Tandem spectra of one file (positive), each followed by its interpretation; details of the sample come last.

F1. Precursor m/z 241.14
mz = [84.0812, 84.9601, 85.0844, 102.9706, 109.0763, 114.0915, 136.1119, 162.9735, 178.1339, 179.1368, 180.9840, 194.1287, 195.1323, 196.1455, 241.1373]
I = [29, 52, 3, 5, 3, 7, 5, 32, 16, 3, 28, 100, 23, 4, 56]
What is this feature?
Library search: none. No formula scored well. Eluted at 1.0 min.

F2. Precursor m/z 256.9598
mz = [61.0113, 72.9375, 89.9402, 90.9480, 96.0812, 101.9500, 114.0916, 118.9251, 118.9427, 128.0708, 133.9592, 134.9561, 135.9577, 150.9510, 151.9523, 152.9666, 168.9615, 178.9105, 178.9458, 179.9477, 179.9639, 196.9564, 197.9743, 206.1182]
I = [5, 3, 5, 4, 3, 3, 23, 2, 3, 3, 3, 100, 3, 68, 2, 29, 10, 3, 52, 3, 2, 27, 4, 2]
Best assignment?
Likely inorganic or metal-containing ion. Eluted at 1.0 min.

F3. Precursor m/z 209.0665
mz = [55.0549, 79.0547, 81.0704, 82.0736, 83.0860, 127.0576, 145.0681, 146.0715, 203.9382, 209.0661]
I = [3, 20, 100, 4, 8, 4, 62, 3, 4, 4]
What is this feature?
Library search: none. No formula scored well. Eluted at 1.0 min.

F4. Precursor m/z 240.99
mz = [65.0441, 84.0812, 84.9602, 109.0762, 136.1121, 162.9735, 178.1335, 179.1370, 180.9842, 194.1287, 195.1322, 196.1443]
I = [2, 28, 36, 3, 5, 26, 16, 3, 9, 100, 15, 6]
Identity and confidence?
Likely inorganic or metal-containing ion. This scan alone may not settle the call. Eluted at 1.0 min.

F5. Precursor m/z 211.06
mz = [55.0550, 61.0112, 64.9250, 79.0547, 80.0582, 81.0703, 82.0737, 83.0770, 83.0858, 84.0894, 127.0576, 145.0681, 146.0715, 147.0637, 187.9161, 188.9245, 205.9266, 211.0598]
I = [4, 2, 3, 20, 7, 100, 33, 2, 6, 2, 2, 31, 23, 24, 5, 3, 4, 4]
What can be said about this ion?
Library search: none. No formula scored well. By mass alone: 146.0715 C8H8N3+, 83.0858 C6H11+, 81.0703 C6H9+, 79.0547 C6H7+. Eluted at 1.0 min.

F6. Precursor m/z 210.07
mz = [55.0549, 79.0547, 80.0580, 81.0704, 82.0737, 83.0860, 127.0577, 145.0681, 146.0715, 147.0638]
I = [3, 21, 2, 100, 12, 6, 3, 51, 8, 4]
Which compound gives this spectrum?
Best ion formula, uncertain: C8H17O2S2+. The selected precursor is its M+1 isotope peak. Eluted at 1.0 min.

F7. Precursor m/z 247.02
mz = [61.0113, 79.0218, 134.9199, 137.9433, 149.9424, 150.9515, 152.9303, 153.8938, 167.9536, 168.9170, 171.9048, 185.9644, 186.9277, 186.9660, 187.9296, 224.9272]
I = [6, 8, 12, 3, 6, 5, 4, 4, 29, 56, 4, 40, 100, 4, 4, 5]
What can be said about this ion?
Likely inorganic or metal-containing ion. Eluted at 1.0 min.

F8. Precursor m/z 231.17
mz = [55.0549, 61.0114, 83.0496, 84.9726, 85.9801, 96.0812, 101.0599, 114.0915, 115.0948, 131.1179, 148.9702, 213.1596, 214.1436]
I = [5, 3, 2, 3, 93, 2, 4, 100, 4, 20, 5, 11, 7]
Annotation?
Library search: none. No formula scored well. By mass alone: 131.1179 C6H15N2O+, 114.0915 C6H12NO+. Eluted at 1.0 min.

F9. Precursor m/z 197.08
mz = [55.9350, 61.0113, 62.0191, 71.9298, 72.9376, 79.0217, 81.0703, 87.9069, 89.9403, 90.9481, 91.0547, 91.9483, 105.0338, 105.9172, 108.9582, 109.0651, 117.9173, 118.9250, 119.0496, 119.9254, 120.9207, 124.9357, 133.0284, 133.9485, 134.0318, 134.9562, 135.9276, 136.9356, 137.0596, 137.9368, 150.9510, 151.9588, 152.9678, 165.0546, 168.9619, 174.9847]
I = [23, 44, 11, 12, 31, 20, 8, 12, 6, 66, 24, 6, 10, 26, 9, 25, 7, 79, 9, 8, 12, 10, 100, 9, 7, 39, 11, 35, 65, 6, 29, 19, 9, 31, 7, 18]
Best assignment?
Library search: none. No formula scored well. By mass alone: 109.0651 C7H9O+, 91.0547 C7H7+, 81.0703 C6H9+. Often a marker: 91.0547 (benzyl or tropylium); isomers are possible. Eluted at 1.0 min.

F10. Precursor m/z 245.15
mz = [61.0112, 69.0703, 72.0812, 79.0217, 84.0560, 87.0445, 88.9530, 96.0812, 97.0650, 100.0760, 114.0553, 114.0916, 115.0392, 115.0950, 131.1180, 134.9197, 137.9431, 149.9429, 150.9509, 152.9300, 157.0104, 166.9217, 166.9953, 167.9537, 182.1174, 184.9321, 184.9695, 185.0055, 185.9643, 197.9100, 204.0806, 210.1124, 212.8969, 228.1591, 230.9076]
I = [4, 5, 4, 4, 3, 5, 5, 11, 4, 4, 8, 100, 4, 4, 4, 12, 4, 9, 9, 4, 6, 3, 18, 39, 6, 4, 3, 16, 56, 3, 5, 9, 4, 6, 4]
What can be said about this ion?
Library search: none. No formula scored well. By mass alone: 114.0916 C6H12NO+, 114.0553 C5H8NO2+, 96.0812 C6H10N+, 87.0445 C4H7O2+. Eluted at 1.0 min.

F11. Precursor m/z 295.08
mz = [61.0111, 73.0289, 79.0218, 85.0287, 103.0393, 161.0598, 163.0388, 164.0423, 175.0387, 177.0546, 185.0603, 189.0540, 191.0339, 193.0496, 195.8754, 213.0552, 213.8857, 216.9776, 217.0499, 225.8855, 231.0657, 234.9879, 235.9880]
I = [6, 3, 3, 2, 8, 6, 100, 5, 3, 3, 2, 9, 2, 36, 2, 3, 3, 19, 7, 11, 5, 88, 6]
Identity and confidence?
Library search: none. No formula scored well. By mass alone: 103.0393 C4H7O3+. Eluted at 1.0 min.

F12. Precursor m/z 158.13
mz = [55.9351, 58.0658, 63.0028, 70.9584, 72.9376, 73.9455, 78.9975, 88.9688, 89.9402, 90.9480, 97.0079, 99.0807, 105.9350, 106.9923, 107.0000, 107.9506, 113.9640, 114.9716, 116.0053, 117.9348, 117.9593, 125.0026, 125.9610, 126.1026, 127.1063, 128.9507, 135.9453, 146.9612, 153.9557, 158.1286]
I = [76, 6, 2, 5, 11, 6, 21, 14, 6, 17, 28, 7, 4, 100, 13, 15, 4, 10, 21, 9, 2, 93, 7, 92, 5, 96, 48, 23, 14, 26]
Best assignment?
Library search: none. No formula scored well. By mass alone: 126.1026 C6H12N3+, 99.0807 C6H11O+. Eluted at 1.1 min.

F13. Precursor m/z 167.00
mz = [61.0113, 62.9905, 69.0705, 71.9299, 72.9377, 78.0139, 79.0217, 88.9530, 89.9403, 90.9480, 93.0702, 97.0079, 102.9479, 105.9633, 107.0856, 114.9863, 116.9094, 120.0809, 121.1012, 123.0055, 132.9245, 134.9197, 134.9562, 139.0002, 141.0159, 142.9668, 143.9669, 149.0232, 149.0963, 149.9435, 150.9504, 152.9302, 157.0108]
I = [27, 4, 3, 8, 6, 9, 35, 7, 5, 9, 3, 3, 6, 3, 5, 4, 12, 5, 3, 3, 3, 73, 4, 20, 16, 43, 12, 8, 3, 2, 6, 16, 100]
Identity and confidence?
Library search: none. No formula scored well. Eluted at 1.1 min.

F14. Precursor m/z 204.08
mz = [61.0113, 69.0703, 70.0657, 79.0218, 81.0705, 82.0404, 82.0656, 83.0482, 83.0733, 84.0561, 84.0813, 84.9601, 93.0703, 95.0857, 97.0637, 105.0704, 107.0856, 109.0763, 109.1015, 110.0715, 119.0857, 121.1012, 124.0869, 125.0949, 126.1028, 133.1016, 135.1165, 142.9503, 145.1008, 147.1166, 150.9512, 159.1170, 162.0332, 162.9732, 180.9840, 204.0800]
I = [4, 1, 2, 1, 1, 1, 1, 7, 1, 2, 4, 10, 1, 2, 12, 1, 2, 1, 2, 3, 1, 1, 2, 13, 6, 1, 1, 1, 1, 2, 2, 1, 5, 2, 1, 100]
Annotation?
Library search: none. No formula scored well. By mass alone: 126.1028 C6H12N3+, 124.0869 C6H10N3+, 110.0715 C5H8N3+, 109.1015 C8H13+, 109.0763 C6H9N2+, 107.0856 C8H11+, 95.0857 C7H11+, 93.0703 C7H9+, 84.0813 C5H10N+, 84.0561 C3H6N3+, 82.0656 C5H8N+, 82.0404 C3H4N3+, 70.0657 C4H8N+. Often a marker: 110.0715 (histidine immonium), 84.0813 (lysine or pipecolate immonium), 70.0657 (proline immonium); isomers are possible. Eluted at 1.1 min.

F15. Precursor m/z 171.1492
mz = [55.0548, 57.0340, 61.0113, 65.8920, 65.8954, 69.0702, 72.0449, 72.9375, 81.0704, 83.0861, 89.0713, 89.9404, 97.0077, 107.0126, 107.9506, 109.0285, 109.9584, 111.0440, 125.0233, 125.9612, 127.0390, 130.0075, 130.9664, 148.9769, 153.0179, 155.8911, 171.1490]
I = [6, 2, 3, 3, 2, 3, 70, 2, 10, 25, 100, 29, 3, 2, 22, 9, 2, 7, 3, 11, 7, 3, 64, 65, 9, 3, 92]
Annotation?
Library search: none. No formula scored well. By mass alone: 89.0713 C3H9N2O+, 83.0861 C6H11+, 81.0704 C6H9+, 72.0449 C3H6NO+. Eluted at 1.1 min.

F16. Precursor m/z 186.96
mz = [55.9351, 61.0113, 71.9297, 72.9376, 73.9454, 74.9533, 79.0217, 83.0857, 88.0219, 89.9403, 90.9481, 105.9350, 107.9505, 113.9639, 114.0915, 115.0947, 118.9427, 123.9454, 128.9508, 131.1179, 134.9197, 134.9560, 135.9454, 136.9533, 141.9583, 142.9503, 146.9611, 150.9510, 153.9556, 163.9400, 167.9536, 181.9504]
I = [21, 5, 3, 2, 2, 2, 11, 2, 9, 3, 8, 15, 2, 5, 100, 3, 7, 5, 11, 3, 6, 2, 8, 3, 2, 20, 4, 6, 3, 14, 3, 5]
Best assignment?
Likely inorganic or metal-containing ion. Eluted at 1.1 min.

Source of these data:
Source: Euphorbiaceae
Mass spectrometer: Q-Exactive Plus
Preparation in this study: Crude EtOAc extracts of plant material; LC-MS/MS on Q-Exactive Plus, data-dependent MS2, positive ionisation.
Sample metadata: method: Q-Exactive Plus, ddMS2, positive mode; setting: New Caledonia; material: plant crude extract; extract: ethyl acetate
Project: New Caledonian Euphorbiaceae part2
